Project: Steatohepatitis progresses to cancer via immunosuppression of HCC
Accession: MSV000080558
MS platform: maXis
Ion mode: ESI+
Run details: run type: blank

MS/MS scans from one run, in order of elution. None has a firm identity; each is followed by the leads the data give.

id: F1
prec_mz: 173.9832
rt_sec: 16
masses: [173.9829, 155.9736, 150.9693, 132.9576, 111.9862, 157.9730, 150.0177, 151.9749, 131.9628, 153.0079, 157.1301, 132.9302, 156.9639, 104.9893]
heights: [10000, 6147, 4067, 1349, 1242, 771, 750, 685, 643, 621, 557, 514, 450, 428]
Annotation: Reads as inorganic or metal-containing ion.

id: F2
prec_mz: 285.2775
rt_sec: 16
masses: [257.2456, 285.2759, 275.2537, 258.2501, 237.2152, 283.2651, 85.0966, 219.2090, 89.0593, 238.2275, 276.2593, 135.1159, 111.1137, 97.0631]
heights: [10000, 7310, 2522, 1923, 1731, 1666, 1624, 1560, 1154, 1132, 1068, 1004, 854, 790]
ann: ["C16H33O2+ loss of C2H4", "precursor", null, null, null, null, null, "C16H27+ loss of C2H10O2", null, null, null, "C10H15+", null, "C6H9O+"]
Annotation: Likely ethyl hexadecanoate, CCCCCCCCCCCCCCCC(=O)OCC or a close isomer (C18H36O2, [M+H]+). Class: Fatty Acyls.
Chance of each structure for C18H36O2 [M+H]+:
- ethyl hexadecanoate, CCCCCCCCCCCCCCCC(=O)OCC: 0.34
- stearic acid, CCCCCCCCCCCCCCCCCC(=O)O: 0.10
- none of these: 0.56

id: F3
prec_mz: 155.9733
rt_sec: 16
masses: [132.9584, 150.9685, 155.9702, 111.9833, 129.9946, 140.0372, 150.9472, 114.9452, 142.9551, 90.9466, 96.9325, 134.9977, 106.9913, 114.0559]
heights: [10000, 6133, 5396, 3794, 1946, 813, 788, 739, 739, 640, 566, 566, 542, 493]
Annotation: Reads as inorganic or metal-containing ion.
